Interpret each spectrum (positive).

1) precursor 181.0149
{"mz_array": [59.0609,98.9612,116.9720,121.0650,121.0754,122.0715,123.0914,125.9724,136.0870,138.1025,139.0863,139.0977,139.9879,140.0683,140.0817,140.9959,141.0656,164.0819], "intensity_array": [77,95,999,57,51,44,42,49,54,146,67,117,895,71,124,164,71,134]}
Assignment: Reads as nickel adduct ion (NiC6H9N3+). Confidence 0.54. Eluted at 6.9 min.

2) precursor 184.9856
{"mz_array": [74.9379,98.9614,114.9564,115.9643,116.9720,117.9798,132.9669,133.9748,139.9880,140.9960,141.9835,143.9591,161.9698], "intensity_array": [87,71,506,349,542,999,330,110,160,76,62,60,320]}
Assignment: Likely inorganic or metal-containing ion. Confidence 0.80. Eluted at 6.6 min.

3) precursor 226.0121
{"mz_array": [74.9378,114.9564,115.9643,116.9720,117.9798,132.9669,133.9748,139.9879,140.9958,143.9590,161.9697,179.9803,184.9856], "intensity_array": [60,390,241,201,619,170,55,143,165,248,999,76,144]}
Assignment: Likely inorganic or metal-containing ion. Confidence 0.80. Eluted at 6.4 min.

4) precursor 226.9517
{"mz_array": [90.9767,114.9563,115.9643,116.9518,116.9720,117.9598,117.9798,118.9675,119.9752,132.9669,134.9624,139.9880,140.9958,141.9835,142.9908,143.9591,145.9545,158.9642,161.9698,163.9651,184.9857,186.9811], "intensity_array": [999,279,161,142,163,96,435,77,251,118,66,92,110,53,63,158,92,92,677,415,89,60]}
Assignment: Likely inorganic or metal-containing ion. Confidence 0.80. Eluted at 6.7 min.

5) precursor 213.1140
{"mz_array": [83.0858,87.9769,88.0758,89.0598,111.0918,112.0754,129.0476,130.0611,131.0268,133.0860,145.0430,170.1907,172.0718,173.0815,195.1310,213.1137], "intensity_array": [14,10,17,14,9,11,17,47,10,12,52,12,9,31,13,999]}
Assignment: Small ions: 111.0918 C6H11N2+, 89.0598 C4H9O2+, 83.0858 C6H11+. Possible markers: 89.0598 (polyethylene glycol unit). Eluted at 6.7 min.

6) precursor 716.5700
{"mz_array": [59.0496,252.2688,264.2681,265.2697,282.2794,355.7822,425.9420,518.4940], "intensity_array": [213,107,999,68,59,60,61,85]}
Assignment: Peaks explained: 264.2681 C18H34N+, 59.0496 C3H7O+. A weak lead: HexCer 34:1;O3, C40H77NO9, [M+H]+. Confidence 0.69. Eluted at 6.5 min.

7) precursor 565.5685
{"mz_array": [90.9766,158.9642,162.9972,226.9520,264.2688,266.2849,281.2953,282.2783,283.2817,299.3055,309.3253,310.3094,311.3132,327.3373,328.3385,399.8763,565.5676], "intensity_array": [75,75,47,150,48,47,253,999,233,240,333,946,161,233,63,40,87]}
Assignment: Assigned ions: 327.3373 C20H43N2O+, 310.3094 C20H40NO+, 309.3253 C20H41N2+, 299.3055 C18H39N2O+, 282.2783 C18H36NO+, 281.2953 C18H37N2+. [M+H]+ of C36H72N2O2; probably N-[2-(hexadecanoylamino)ethyl]octadecanamide, CCCCCCCCCCCCCCCCCC(=O)NCCNC(=O)CCCCCCCCCCCCCCC or a near isomer. Class: Fatty Acyls. Confidence 0.73. Eluted at 6.8 min.
Possible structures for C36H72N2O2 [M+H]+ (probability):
- N-[2-(hexadecanoylamino)ethyl]octadecanamide, CCCCCCCCCCCCCCCCCC(=O)NCCNC(=O)CCCCCCCCCCCCCCC: 0.73
- other: 0.27

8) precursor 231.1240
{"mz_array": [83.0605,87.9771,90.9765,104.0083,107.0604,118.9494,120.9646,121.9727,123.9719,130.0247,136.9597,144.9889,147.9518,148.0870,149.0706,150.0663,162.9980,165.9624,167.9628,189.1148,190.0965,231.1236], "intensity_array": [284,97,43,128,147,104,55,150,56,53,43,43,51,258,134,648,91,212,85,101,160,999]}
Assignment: Mass differences fit C2H2O to 189.1148. Tentative composition C12H15N4O+. Another ion of the same compound would help confirm this. Confidence 0.75. Eluted at 6.6 min.

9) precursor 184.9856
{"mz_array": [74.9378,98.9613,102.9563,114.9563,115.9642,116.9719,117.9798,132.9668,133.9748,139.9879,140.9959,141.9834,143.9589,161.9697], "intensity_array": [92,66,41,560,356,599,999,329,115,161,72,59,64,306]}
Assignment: Likely inorganic or metal-containing ion. Confidence 0.80. Eluted at 6.5 min.

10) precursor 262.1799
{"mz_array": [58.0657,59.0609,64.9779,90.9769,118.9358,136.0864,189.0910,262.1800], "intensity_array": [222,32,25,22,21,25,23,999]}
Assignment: Main product ions: 189.0910 C12H13O2+, 58.0657 C3H8N+. Tentative composition C16H24NO2+. Confidence 0.64. Eluted at 6.9 min.
Possible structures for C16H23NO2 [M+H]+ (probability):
- (2,2,6,6-tetramethylpiperidin-4-yl) benzoate, CC1(C)CC(OC(=O)c2ccccc2)CC(C)(C)N1: 0.14
- other: 0.86

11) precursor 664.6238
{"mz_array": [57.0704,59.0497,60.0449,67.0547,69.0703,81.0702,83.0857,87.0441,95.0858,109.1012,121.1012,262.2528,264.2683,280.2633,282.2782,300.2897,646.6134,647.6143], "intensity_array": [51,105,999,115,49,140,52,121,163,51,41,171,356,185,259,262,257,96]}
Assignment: Mass differences fit H2O to 646.6134. Assigned ions: 264.2683 C18H34N+, 60.0449 C2H6NO+. A weak lead: Cer 42:2;O3, C42H81NO4, [M+H]+. Confidence 0.69. Eluted at 6.4 min.

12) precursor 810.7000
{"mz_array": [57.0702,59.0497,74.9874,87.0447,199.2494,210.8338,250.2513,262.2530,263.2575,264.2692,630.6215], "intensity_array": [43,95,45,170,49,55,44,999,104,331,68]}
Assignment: Small ions: 87.0447 C4H7O2+, 59.0497 C3H7O+. Eluted at 6.4 min.

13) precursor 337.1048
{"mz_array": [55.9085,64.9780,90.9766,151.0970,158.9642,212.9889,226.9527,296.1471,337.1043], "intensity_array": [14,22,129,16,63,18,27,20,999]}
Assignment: Composition C18H18NaO5+; not identified further. Another ion of the same compound would help confirm this. Eluted at 6.8 min.

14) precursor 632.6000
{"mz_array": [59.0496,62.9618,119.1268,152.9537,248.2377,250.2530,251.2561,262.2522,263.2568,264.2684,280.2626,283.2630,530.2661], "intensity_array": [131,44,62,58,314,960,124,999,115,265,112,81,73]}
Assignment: Probably Cer 41:3;O2, C41H77NO3, as [M+H]+. A better scan would help confirm this. Confidence 0.74. Eluted at 6.5 min.

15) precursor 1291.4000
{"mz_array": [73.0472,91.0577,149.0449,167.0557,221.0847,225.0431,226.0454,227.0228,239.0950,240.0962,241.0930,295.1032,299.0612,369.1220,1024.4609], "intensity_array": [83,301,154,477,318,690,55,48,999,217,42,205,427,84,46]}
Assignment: Likely siloxane background ion. Confidence 0.95. Eluted at 6.5 min.

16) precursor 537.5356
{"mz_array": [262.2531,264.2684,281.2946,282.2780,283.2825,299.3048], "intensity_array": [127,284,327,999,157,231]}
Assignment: Peaks explained: 299.3048 C18H39N2O+, 282.2780 C18H36NO+, 281.2946 C18H37N2+, 264.2684 C18H34N+. [M+H]+ of C34H68N2O2; probably N-[2-(hexadecanoylamino)ethyl]hexadecanamide, CCCCCCCCCCCCCCCC(=O)NCCNC(=O)CCCCCCCCCCCCCCC or a near isomer. Class: Fatty Acyls. Confidence 0.70. Eluted at 6.6 min.
Possible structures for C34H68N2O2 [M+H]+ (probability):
- N-[2-(hexadecanoylamino)ethyl]hexadecanamide, CCCCCCCCCCCCCCCC(=O)NCCNC(=O)CCCCCCCCCCCCCCC: 0.70
- other: 0.30

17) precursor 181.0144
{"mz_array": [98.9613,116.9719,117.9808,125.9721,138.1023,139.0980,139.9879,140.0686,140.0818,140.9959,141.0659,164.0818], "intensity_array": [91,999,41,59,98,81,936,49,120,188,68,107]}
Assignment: Reads as nickel adduct ion (NiC6H9N3+). Confidence 0.54. Eluted at 6.7 min.

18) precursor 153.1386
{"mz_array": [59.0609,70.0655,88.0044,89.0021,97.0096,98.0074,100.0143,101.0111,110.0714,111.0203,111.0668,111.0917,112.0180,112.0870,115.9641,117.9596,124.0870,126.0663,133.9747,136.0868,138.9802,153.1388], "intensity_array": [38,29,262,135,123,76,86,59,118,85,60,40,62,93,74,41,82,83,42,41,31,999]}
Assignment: Mass differences fit C3H6 to 111.0917. Tentative composition C9H17N2+. A better scan would help confirm this. Eluted at 6.7 min.

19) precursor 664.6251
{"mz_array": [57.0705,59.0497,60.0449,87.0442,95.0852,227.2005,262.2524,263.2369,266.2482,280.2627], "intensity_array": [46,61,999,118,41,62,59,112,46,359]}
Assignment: Probably Cer 42:1;O4, C42H83NO5, as [M+H-H2O]+. Confidence 0.76. Eluted at 6.6 min.

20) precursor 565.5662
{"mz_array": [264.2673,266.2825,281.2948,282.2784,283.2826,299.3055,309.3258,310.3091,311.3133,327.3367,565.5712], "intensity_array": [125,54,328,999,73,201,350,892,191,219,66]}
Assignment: Fragments: 310.3091 C20H40NO+, 282.2784 C18H36NO+. [M+H]+ of C36H72N2O2; probably N-[2-(hexadecanoylamino)ethyl]octadecanamide, CCCCCCCCCCCCCCCCCC(=O)NCCNC(=O)CCCCCCCCCCCCCCC or a near isomer. Class: Fatty Acyls. Confidence 0.73. Eluted at 6.6 min.
Possible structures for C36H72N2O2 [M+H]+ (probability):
- N-[2-(hexadecanoylamino)ethyl]octadecanamide, CCCCCCCCCCCCCCCCCC(=O)NCCNC(=O)CCCCCCCCCCCCCCC: 0.73
- other: 0.27

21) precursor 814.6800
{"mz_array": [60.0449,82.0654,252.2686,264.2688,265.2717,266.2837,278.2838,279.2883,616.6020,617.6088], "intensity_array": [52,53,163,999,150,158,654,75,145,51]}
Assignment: Small ions: 82.0654 C5H8N+, 60.0449 C2H6NO+. Eluted at 6.4 min.

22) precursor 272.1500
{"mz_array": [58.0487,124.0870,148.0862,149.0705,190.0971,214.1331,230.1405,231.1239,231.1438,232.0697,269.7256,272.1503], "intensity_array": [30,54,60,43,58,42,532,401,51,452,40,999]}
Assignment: Mass differences fit C2H2O to 230.1405. Tentative composition C14H18N5O+. Another ion of the same compound would help confirm this. Confidence 0.57. Eluted at 6.5 min.

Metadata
Species: Homo sapiens
Acquired on: Q Exactive
Time: day 7
Method: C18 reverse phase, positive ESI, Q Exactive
Material: feces
Extract: ethanol-water (9:1)
Tags: SEED, untargeted metabolomics, fecal
